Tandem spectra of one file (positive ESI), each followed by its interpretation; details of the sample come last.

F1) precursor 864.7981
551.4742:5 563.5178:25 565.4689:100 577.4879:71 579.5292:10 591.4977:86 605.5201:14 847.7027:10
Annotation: Ion formula C54H106NO6+; adduct and structure open. This scan alone may not settle the call. Some main peaks are unassigned, so the spectrum may be mixed. tR 28.3 min.

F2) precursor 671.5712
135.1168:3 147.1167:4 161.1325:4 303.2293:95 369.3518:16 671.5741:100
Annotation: A weak lead: CE 18:2, C45H76O2, [M+Na]+. tR 28.5 min.
Peak assignments: m/z 147.1167 C11H15+; m/z 161.1325 C12H17+; m/z 303.2293 C18H32NaO2+; m/z 369.3518 C27H45+; m/z 671.5741 C45H76NaO2+ (precursor)

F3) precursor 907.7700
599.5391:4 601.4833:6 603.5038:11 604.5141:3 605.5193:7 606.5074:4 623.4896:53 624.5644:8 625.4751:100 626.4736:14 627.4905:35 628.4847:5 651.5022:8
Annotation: Ion formula C57H104NaO6+; adduct and structure open. This scan alone may not settle the call. tR 28.2 min.

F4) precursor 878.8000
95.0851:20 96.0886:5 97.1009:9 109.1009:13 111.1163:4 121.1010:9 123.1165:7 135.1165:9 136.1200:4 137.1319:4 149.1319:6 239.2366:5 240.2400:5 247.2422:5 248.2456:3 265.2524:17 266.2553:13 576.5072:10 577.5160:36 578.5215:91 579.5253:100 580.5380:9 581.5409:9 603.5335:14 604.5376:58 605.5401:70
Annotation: Fragments with one fitting formula: 149.1319 C11H17+, 135.1165 C10H15+, 123.1165 C9H15+, 121.1010 C9H13+, 109.1009 C8H13+, 97.1009 C7H13+, 95.0851 C7H11+. tR 28.2 min.

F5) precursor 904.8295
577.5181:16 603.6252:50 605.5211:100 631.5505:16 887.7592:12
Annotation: Ion formula probably C57H110NO6+. Some main peaks are unassigned, so the spectrum may be mixed. tR 28.5 min.

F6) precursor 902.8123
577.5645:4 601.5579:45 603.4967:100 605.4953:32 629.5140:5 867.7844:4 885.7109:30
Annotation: Ion formula C57H108NO6+; adduct and structure open. This scan alone may not settle the call. tR 28.2 min.

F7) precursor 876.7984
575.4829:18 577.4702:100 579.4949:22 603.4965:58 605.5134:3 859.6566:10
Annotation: Ion formula probably C55H106NO6+. Class: Glycerolipids. This scan alone may not settle the call. tR 28.3 min.
Peak assignments: m/z 577.4702 C35H63NO5+•

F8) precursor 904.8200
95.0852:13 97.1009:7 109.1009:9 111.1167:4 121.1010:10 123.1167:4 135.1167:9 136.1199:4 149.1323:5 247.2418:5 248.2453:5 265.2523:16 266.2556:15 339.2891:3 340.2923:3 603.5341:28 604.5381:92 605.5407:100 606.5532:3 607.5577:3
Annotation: Ion formula probably C57H108NO6+. What was isolated is the M+2 isotope of that ion. tR 28.1 min.

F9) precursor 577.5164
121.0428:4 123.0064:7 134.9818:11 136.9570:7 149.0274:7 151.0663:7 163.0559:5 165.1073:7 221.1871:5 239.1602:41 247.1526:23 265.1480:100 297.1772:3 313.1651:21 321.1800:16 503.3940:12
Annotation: Ion formula C37H69O4+; adduct and structure open. This scan alone may not settle the call. Some main peaks are unassigned, so the spectrum may be mixed. tR 28.1 min.

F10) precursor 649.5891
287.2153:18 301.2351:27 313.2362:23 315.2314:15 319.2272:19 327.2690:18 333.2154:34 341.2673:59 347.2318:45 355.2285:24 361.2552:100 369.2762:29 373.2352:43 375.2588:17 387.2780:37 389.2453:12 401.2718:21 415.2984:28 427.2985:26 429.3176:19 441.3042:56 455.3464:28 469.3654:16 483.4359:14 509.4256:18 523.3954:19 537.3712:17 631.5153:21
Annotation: Ion formula probably C45H77O2+. This scan alone may not settle the call. Some main peaks are unassigned, so the spectrum may be mixed. tR 28.4 min.

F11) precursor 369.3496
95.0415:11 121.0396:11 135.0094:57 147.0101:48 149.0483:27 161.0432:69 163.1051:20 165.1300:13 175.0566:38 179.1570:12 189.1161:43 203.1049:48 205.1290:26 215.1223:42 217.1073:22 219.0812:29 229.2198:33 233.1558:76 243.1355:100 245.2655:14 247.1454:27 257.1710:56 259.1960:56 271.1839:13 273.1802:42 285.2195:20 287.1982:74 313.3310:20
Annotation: Ion formula C27H45+; adduct and structure open. This scan alone may not settle the call. Some main peaks are unassigned, so the spectrum may be mixed. tR 28.1 min.

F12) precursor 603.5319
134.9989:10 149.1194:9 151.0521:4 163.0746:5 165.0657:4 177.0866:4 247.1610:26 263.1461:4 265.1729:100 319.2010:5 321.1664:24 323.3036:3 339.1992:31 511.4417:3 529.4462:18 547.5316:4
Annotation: Ion formula probably C39H71O4+. This scan alone may not settle the call. Some main peaks are unassigned, so the spectrum may be mixed. tR 28.1 min.

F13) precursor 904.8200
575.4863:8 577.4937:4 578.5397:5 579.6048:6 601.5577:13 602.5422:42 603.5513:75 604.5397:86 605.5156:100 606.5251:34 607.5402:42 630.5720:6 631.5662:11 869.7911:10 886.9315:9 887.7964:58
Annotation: Ion formula probably C57H108NO6+. What was isolated is the M+2 isotope of that ion. tR 28.2 min.

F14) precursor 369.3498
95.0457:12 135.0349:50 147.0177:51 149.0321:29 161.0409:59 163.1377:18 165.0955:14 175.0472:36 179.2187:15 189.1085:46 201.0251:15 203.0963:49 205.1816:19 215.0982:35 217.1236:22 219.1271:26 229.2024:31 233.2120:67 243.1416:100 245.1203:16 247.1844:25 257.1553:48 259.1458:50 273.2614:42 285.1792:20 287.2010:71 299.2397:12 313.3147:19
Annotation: Ion formula C27H45+; adduct and structure open. This scan alone may not settle the call. Some main peaks are unassigned, so the spectrum may be mixed. tR 28.4 min.

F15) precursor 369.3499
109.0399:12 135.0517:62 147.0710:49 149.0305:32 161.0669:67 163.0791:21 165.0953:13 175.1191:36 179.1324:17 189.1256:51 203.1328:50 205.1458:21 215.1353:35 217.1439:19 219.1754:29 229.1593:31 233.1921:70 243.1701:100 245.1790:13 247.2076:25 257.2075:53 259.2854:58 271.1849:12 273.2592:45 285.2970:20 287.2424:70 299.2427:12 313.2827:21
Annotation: Ion formula probably C27H45+. This scan alone may not settle the call. Some main peaks are unassigned, so the spectrum may be mixed. tR 28.3 min.

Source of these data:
Sample origin: Homo sapiens
MS platform: LTQ Velos ETD
Run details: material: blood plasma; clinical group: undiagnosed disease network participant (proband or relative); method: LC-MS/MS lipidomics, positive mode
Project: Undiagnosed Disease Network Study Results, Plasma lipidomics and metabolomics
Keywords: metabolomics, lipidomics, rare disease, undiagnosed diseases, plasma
